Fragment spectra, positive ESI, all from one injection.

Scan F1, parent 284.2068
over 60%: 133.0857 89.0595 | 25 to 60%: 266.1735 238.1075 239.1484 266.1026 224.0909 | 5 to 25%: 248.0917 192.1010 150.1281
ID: Best ion formula, uncertain: C12H30NO6+. Retention 1.5 min.

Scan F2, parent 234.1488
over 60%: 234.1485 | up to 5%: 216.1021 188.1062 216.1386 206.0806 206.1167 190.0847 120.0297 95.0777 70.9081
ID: Ion formula C14H20NO2+; adduct and structure open. Retention 1.5 min.

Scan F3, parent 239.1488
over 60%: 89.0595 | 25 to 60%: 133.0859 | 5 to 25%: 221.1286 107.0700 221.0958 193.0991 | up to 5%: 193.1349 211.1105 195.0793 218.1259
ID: Low-mass fragments fit 133.0859 C6H13O3+, 107.0700 C4H11O3+, 89.0595 C4H9O2+. Commonly read as 133.0859 (polyethylene glycol unit), 89.0595 (polyethylene glycol unit), though other structures fit. Ranked ion formulas (unconfirmed): C10H23O6+, score 0.40. Retention 1.9 min.

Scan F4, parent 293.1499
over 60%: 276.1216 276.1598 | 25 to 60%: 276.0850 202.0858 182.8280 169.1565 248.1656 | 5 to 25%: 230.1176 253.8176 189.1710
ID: Best ion formula, uncertain: C15H21N2O4+. This scan alone may not settle the call. Some main peaks are unassigned, so the spectrum may be mixed. Retention 1.6 min.

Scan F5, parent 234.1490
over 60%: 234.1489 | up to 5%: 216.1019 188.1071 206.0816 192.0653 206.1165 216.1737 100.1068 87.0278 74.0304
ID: Best ion formula, uncertain: C14H20NO2+. Retention 2.1 min.

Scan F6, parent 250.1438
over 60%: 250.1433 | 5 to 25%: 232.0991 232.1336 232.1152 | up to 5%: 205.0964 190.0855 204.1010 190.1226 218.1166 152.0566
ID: Best ion formula, uncertain: C14H20NO3+. Retention 1.6 min.

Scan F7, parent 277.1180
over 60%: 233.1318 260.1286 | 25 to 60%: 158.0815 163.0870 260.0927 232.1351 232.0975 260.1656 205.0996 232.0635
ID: Best ion formula, uncertain: C14H17N2O4+. Retention 1.3 min.

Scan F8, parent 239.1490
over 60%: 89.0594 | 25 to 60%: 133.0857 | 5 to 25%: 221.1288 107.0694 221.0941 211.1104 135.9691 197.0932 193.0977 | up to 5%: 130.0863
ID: Tentatively pentaethylene glycol, OCCOCCOCCOCCOCCO or a related isomer (C10H22O6, [M+H]+). This scan alone may not settle the call. Retention 1.6 min.
Annotated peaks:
- 133.0857 = C6H13O3+
- 107.0694 = C4H11O3+
- 89.0594 = C4H9O2+
Possible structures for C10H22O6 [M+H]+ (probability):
- pentaethylene glycol, OCCOCCOCCOCCOCCO 0.39
- none of these 0.61

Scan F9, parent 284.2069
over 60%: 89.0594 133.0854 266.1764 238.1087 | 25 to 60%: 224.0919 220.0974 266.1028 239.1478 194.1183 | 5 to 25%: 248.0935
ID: Best ion formula, uncertain: C12H30NO6+. Retention 1.5 min.

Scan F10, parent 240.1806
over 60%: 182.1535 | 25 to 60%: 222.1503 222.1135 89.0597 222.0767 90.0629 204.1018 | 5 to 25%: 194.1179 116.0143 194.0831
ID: Ion formula C10H26NO5+; adduct and structure open. This scan alone may not settle the call. Retention 1.6 min.

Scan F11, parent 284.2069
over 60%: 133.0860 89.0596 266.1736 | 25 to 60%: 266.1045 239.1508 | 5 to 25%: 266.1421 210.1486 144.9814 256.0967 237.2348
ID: Ion formula C12H30NO6+; adduct and structure open. This scan alone may not settle the call. Retention 1.7 min.

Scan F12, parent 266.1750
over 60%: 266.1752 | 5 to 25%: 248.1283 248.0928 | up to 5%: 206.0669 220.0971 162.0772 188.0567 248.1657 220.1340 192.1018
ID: Ion C15H24NO3+, likely [M+H]+ of C15H23NO3; structure open. Retention 1.9 min.

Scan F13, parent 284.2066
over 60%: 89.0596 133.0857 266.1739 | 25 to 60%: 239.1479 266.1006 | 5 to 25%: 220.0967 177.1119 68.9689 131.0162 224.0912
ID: Ion formula C12H30NO6+; adduct and structure open. This scan alone may not settle the call. Retention 1.8 min.

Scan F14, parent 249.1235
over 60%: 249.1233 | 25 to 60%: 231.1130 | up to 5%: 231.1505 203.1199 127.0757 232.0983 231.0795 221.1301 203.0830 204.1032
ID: Ion formula C13H17N2O3+; adduct and structure open. This scan alone may not settle the call. Retention 2.1 min.
Annotated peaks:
- 249.1233 = precursor
- 231.1130 = C13H15N2O2+
- 127.0757 = C7H11O2+

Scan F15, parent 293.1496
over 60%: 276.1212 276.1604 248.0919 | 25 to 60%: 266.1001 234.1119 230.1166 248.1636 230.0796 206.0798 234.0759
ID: Best ion formula, uncertain: C15H21N2O4+. Retention 1.8 min.

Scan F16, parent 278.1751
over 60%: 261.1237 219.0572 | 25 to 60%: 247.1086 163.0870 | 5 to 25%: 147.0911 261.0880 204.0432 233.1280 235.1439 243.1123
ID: No annotation. Retention 1.9 min.

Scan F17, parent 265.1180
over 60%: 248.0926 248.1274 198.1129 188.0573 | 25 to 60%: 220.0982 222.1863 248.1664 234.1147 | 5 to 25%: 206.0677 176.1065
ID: Ion C13H17N2O4+, likely [M+H]+ of C13H16N2O4; structure open. Retention 1.6 min.

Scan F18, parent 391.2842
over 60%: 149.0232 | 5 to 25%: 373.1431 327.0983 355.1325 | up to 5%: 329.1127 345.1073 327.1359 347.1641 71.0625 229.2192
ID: Tentatively Diisooctyl phthalate, CC(C)CCCCCOC(=O)c1ccccc1C(=O)OCCCCCC(C)C or a related isomer (C24H38O4, [M+H]+). Class: Benzene and substituted derivatives. Retention 1.7 min.
Annotated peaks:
- 149.0232 = C8H5O3+
Possible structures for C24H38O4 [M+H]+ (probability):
- Dioctyl Phthalate, CCCCCCCCOC(=O)c1ccccc1C(=O)OCCCCCCCC 0.06
- Diisooctyl phthalate, CC(C)CCCCCOC(=O)c1ccccc1C(=O)OCCCCCC(C)C 0.06
- none of these 0.88

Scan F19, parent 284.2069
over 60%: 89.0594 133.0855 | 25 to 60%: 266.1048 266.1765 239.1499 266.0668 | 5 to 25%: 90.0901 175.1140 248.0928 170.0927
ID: Ion formula C12H30NO6+; adduct and structure open. This scan alone may not settle the call. Retention 1.7 min.

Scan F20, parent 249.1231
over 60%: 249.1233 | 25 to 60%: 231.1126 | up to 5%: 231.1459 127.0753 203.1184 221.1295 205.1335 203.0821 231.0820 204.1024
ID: Ion C13H17N2O3+, likely [M+H]+ of C13H16N2O3; structure open. Retention 2.0 min.
Annotated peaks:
- 249.1233 = precursor
- 231.1126 = C13H15N2O2+
- 205.1335 = C12H17N2O+
- 203.1184 = C12H15N2O+
- 203.0821 = C11H11N2O2+
- 127.0753 = C7H11O2+
Possible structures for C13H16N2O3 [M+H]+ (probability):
- Cc1c(N)c(O)c2c(C)c3n(c2c1O)CCC3O 0.05
- Cc1c(CO)c2c(n1C)C(=O)C=C(N(C)C)C2=O 0.05
- CC1=C(N2CC2)C(=O)C(CCO)=C(N2CC2)C1=O 0.03
- none of these 0.87

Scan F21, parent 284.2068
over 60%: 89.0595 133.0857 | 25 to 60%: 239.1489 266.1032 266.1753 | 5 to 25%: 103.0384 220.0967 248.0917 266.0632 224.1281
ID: Ion formula C12H30NO6+; adduct and structure open. This scan alone may not settle the call. Retention 2.1 min.

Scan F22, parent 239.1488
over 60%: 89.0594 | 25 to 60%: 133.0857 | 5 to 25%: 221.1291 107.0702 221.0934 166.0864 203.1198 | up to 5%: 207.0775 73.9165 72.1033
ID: [M+H]+ of C10H22O6; best candidate, uncertain: pentaethylene glycol, OCCOCCOCCOCCOCCO. Retention 1.4 min.
Annotated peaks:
- 133.0857 = C6H13O3+
- 107.0702 = C4H11O3+
- 89.0594 = C4H9O2+
Possible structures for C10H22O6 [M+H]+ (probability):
- pentaethylene glycol, OCCOCCOCCOCCOCCO 0.52
- none of these 0.48

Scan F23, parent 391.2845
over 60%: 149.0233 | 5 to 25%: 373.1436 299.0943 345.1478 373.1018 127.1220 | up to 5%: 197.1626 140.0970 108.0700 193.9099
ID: Ion C24H39O4+, likely [M+H]+ of C24H38O4; structure open. Class: Benzene and substituted derivatives. Retention 1.7 min.
Annotated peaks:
- 149.0233 = C8H5O3+

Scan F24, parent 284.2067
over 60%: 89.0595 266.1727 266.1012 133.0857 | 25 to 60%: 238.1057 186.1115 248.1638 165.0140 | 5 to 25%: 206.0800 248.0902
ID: Ion formula C12H30NO6+; adduct and structure open. This scan alone may not settle the call. Retention 1.4 min.

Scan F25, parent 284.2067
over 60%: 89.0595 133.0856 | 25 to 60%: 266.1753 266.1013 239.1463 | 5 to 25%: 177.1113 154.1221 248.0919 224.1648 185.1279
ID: Ion C12H30NO6+, likely [M+NH4]+ of C12H26O6; structure open. Retention 2.0 min.

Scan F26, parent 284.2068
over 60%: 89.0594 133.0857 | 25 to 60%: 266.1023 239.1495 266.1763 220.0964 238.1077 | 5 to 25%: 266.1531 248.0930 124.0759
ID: Ion C12H30NO6+, likely [M+NH4]+ of C12H26O6; structure open. Retention 2.0 min.

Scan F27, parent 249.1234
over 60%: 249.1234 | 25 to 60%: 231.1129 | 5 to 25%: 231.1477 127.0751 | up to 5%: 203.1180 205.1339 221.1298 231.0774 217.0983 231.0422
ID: Ion C13H17N2O3+, likely [M+H]+ of C13H16N2O3; structure open. Retention 1.8 min.
Annotated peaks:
- 249.1234 = precursor
- 231.1129 = C13H15N2O2+
- 205.1339 = C12H17N2O+
- 203.1180 = C12H15N2O+
- 127.0751 = C7H11O2+
Possible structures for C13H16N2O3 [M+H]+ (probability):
- Cc1c(N)c(O)c2c(C)c3n(c2c1O)CCC3O 0.05
- Cc1c(CO)c2c(n1C)C(=O)C=C(N(C)C)C2=O 0.05
- CC1=C(N2CC2)C(=O)C(CCO)=C(N2CC2)C1=O 0.03
- none of these 0.87

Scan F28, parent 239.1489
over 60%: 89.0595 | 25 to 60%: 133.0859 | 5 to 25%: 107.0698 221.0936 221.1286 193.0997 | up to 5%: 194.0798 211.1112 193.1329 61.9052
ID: Tentatively pentaethylene glycol, OCCOCCOCCOCCOCCO or a related isomer (C10H22O6, [M+H]+). This scan alone may not settle the call. Retention 2.1 min.
Annotated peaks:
- 133.0859 = C6H13O3+
- 107.0698 = C4H11O3+
- 89.0595 = C4H9O2+
Possible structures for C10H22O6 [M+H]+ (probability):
- pentaethylene glycol, OCCOCCOCCOCCOCCO 0.42
- 2-[2-[1-[2-(2-hydroxyethoxy)ethoxy]ethoxy]ethoxy]ethanol, CC(OCCOCCO)OCCOCCO 0.03
- none of these 0.55

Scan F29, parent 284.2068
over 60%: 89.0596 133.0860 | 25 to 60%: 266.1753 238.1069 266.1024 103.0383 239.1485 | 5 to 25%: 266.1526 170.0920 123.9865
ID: Best ion formula, uncertain: C12H30NO6+. Retention 2.1 min.
Annotated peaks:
- 239.1485 = C10H23O6+
- 133.0860 = C6H13O3+
- 103.0383 = C4H7O3+
- 89.0596 = C4H9O2+
Possible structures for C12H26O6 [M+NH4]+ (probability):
- 3,6,9,12,15-Pentaoxaheptadecan-1-ol, CCOCCOCCOCCOCCOCCO 0.34
- none of these 0.66

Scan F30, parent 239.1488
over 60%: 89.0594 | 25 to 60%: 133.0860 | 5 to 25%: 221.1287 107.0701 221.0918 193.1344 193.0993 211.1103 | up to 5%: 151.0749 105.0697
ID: Likely pentaethylene glycol, OCCOCCOCCOCCOCCO (C10H22O6, [M+H]+). Class: Organooxygen compounds. Retention 2.0 min.
Annotated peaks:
- 151.0749 = C9H11O2+
- 133.0860 = C6H13O3+ (*CCOCCOCCO)
- 107.0701 = C4H11O3+ (*OCCOCCO)
- 105.0697 = C8H9+
- 89.0594 = C4H9O2+ (*CCOCCO)
Possible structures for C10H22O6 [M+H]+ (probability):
- pentaethylene glycol, OCCOCCOCCOCCOCCO 0.75
- none of these 0.25

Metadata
Source given for the study: environmental samples
Mass spectrometer: Q Exactive
Preparation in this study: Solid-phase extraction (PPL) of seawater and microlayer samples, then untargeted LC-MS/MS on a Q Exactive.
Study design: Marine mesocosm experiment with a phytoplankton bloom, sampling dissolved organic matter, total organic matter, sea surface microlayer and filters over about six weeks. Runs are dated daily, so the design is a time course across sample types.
Setting: seaspray mesocosm
Material: total organic matter
Extract: solid-phase extraction (PPL)
Title: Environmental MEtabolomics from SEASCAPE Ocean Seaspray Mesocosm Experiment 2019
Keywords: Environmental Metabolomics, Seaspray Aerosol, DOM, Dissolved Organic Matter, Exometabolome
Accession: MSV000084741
